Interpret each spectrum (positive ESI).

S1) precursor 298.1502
117.0548=100.0 "C5H9O3+ (C6H15NO5 lost)"
103.0755=18.0 "C5H11O2+ (C6H13NO6 lost)"
103.0392=16.6 "C4H7O3+ (C7H17NO5 lost)"
223.1181=8.5 "C9H19O6+ (C2H5NO2 lost)"
87.0443=5.7 "C4H7O2+"
161.0813=4.9 "C7H13O4+ (C4H11NO4 lost)"
281.1242=4.6 "C11H21O8+ (NH3 lost)"
235.1181=4.4 "C10H19O6+ (CH5NO2 lost)"
89.0599=4.0 "C4H9O2+"
What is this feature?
Tentatively COC(=O)COCCOCCOCCOCC(=O)O (C11H20O8, [M+NH4]+). Class: Carboxylic acids and derivatives. (p = 0.57). Retention 3.4 min.
Candidates for C11H20O8 [M+NH4]+, with the chance of each: COC(=O)COCCOCCOCCOCC(=O)O 57% | something else 43%

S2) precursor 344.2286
89.0600=100.0 "C4H9O2+"
133.0863=74.0 "C6H13O3+"
327.2022=37.0 "C14H31O8+ (NH3 lost)"
177.1128=18.7 "C8H17O4+ (C6H17NO4 lost)"
309.0974=8.8
87.0444=5.7 "C4H7O2+"
263.0918=5.5
327.1101=5.2
281.1023=4.6
309.1335=4.5
291.0875=4.4
326.1237=4.3
283.1754=3.7
291.1235=3.7
117.0549=3.6
239.1498=3.4
327.1456=3.3
Annotation?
Likely heptaethylene glycol, OCCOCCOCCOCCOCCOCCOCCO or a close isomer (C14H30O8, [M+NH4]+). (p = 0.90). Retention 3.4 min.
Candidates for C14H30O8 [M+NH4]+, with the chance of each: heptaethylene glycol, OCCOCCOCCOCCOCCOCCOCCO 13% | something else 87%

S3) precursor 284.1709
117.0548=100.0 "C5H9O3+ (C6H17NO4 lost)"
267.1444=21.2 "C11H23O7+ (NH3 lost)"
89.0599=18.3 "C4H9O2+ (C7H17NO5 lost)"
133.0861=16.3 "C6H13O3+ (C5H13NO4 lost)"
161.0812=5.9
What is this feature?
Tentatively COC(=O)COCCOCCOCCOCCO (C11H22O7, [M+NH4]+). Class: Carboxylic acids and derivatives. (p = 0.69). Retention 3.3 min.
Candidates for C11H22O7 [M+NH4]+, with the chance of each: COC(=O)COCCOCCOCCOCCO 69% | something else 31%

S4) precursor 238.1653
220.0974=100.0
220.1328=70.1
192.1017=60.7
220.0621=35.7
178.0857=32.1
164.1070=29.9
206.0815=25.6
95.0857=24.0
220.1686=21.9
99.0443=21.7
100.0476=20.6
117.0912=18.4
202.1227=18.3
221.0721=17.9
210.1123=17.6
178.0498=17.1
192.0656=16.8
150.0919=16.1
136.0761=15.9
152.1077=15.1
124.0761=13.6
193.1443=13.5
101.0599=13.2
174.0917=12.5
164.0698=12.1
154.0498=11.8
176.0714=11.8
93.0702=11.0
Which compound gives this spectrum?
The ion is C10H24NO5+. A better scan would help confirm this. Retention 3.4 min.

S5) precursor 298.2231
253.1654=100.0 "C11H25O6+ (C2H7N lost)"
195.1232=72.7 "C8H19O5+ (C5H13NO lost)"
89.0599=68.7 "C4H9O2+"
103.0755=59.0 "C5H11O2+ (C8H21NO4 lost)"
280.1195=54.0
133.0862=49.5 "C6H13O3+ (C7H19NO3 lost)"
103.0392=45.6 "C4H7O3+ (C9H25NO3 lost)"
280.1555=44.1
280.0830=33.3
224.0925=29.0
178.0863=25.4
147.1019=24.9 "C7H15O3+ (C6H17NO3 lost)"
87.0443=23.1 "C4H7O2+"
252.1236=21.2
262.1088=21.0
234.1121=20.0
238.1064=18.4
220.0966=17.7
280.1912=15.1
206.0811=14.1
177.1136=13.8
262.1411=11.3
119.0857=11.2 "C9H11+ (C4H21NO6 lost)"
234.0771=10.9
109.1014=10.7 "C8H13+ (C5H19NO6 lost)"
124.0759=10.4
252.0863=10.3
234.1477=9.9
Best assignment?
C13H32NO6+; most likely C13H28O6 as [M+NH4]+. No structure assigned. A better scan would help confirm this. (p = 0.73). Retention 3.2 min.

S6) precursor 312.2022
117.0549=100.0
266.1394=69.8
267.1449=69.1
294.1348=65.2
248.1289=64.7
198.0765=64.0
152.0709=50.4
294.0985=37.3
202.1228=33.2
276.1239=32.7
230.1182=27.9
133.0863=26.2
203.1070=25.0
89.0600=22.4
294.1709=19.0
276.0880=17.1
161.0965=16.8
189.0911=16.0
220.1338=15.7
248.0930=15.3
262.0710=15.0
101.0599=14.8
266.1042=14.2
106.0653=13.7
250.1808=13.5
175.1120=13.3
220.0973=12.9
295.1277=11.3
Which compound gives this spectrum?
Best ion formula, uncertain: C13H30NO7+. A better scan would help confirm this. Retention 3.3 min.

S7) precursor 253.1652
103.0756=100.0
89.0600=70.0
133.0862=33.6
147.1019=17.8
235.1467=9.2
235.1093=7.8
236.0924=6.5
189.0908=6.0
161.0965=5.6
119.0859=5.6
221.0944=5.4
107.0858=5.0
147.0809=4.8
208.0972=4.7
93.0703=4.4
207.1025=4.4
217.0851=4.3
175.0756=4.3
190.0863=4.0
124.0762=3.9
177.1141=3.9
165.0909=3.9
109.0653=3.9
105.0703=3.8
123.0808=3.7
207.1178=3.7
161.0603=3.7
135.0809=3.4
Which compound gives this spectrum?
Formula candidates: C11H25O6+ 0.70. If right, neutral C11H24O6, [M+H]+. If C11H25O6+: assigned ions: 147.1019 C7H15O3+, 133.0862 C6H13O3+, 119.0859 C9H11+, 107.0858 C8H11+, 103.0756 C5H11O2+, 93.0703 C7H9+, 89.0600 C4H9O2+. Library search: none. Retention 3.2 min.

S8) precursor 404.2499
87.0444=100.0 "C4H7O2+"
89.0600=16.9 "C4H9O2+"
131.0706=15.2 "C6H11O3+"
113.0599=12.0 "C6H9O2+"
133.0862=11.0 "C6H13O3+"
175.0970=9.2 "C8H15O4+"
351.2067=5.3
157.0865=4.6 "C8H13O3+"
95.0493=3.9
369.1225=3.4
323.1167=3.1
351.1079=3.1
Best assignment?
Best ion formula, uncertain: C16H38NO10+. Another ion of the same compound would help confirm this. (p = 0.75). Retention 3.3 min.

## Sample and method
Source given for the study: environmental samples
Instrument: Q Exactive
Preparation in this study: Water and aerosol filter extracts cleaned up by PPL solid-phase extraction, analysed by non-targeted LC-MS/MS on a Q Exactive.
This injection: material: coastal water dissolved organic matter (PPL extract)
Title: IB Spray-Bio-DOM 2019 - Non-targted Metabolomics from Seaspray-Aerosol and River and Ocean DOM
